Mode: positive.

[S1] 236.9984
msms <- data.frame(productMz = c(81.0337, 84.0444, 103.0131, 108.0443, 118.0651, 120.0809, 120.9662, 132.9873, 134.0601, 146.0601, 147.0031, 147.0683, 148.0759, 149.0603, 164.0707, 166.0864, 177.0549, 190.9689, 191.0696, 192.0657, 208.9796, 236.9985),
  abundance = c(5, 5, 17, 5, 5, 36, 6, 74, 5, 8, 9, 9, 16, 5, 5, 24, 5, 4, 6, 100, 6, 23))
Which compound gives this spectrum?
No annotation. Observed at 339 s.

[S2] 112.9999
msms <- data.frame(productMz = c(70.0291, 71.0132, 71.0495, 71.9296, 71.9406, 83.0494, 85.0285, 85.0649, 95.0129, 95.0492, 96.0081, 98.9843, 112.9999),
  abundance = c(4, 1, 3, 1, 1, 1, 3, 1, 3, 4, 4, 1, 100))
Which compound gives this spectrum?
Tentative composition CH6O4P+. Observed at 350 s.

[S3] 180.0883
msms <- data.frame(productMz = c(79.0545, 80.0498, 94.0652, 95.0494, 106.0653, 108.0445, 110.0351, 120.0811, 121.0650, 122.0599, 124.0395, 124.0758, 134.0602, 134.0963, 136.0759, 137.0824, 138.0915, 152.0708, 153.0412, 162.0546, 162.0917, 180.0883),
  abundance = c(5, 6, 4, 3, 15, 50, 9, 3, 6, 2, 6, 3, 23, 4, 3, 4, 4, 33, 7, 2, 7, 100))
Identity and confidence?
Likely formula C7H9N5O ([M+H]+, ion C7H10N5O+). Observed at 331 s.

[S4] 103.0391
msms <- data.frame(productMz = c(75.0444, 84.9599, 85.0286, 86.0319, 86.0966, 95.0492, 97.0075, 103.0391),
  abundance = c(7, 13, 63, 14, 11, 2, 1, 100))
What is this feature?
Losses from the precursor: H2O to 85.0286, CO to 75.0444. Low-mass fragments fit 85.0286 C4H5O2+, 75.0444 C3H7O2+. Observed at 349 s.

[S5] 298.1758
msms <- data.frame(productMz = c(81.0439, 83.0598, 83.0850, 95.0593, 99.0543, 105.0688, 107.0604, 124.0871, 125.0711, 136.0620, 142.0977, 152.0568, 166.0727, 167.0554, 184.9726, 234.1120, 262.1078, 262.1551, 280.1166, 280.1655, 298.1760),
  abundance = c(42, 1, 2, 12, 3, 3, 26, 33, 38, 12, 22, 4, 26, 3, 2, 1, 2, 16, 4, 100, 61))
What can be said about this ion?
Likely formula C14H23N3O4 ([M+H]+, ion C14H24N3O4+). Observed at 383 s.
Assigned peaks: 81.0439 C4H5N2+; 107.0604 C6H7N2+; 124.0871 C6H10N3+; 125.0711 C6H9N2O+; 142.0977 C6H12N3O+; 262.1551 C14H20N3O2+ loss of 2 H2O; 280.1655 C14H22N3O3+ loss of H2O; 298.1760 C14H24N3O4+ precursor
Structure candidates for C14H23N3O4 [M+H]+, most likely first: 17% O=C(O)CCCCCCC(=O)NC(CO)Cc1cnc[nH]1 (in silico); 83% not listed

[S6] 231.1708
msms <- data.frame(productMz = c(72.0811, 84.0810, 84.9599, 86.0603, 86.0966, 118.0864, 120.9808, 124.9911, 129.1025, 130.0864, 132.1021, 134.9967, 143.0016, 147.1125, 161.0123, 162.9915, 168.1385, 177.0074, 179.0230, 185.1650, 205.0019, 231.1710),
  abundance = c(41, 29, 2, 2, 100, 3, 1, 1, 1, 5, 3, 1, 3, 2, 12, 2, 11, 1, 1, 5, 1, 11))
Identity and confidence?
[M+H]+ of C11H22N2O3; a weak lead is ValylIsoleucine, CCC(C)C(NC(=O)C(N)C(C)C)C(=O)O or something close to it. Observed at 332 s.
Assigned peaks: 72.0811 C4H10N+; 84.0810 C5H10N+; 86.0966 C5H12N+; 130.0864 C6H12NO2+; 168.1385 C10H18NO+ loss of CH5NO2; 185.1650 C10H21N2O+ loss of CH2O2; 231.1710 C11H23N2O3+ precursor

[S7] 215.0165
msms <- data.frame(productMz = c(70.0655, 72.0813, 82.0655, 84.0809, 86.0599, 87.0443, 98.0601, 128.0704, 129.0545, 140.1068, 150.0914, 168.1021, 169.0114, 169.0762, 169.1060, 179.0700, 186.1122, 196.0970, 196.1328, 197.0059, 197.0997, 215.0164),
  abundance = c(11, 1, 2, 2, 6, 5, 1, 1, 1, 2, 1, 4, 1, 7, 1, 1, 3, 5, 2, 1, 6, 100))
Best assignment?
Losses from the precursor: H2O to 197.0059, CH2O2 to 169.0114. Low-mass fragments fit 87.0443 C4H7O2+. Observed at 366 s.

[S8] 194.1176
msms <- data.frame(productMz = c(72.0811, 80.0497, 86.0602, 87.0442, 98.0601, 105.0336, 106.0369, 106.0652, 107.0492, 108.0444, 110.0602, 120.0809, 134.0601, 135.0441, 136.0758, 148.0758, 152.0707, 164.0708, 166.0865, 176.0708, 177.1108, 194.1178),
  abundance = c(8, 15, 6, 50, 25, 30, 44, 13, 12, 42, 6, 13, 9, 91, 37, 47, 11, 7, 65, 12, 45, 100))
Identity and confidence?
Likely formula C11H15NO2 ([M+H]+, ion C11H16NO2+). Observed at 336 s.
Assigned peaks: 72.0811 C4H10N+; 80.0497 C5H6N+; 86.0602 C4H8NO+; 87.0442 C4H7O2+; 98.0601 C5H8NO+ loss of C6H8O; 105.0336 C7H5O+ loss of C4H11NO; 106.0652 C7H8N+ loss of C4H8O2; 107.0492 C7H7O+ loss of C4H9NO; 108.0444 C6H6NO+ loss of C5H10O; 110.0602 C6H8NO+ loss of C5H8O; 120.0809 C8H10N+ loss of C3H6O2; 134.0601 C8H8NO+ loss of C3H8O; 135.0441 C8H7O2+ loss of C3H9N; 136.0758 C8H10NO+ loss of C3H6O; 148.0758 C9H10NO+ loss of C2H6O; 152.0707 C8H10NO2+ loss of C3H6; 164.0708 C9H10NO2+ loss of C2H6; 166.0865 C9H12NO2+ loss of C2H4; 194.1178 C11H16NO2+ precursor
Structure candidates, most likely first: 5% isoproterenol, CC(C)NCC(O)c1ccc(O)c(O)c1 as [M+H-H2O]+; 5% 2-phenyl-2-(propylamino)acetic acid, CCCNC(C(=O)O)c1ccccc1 as [M+H]+; 3% 2-phenyl-2-(propan-2-ylamino)acetic acid, CC(C)NC(C(=O)O)c1ccccc1 as [M+H]+; 87% not listed

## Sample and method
Organism or sample type: Solanum lycopersicum
Acquired on: Q Exactive
Material: Skin
Extract: methanol-water (1:1)
Method: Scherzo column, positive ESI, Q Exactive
Project: Tomato Endophyte Positive Mode
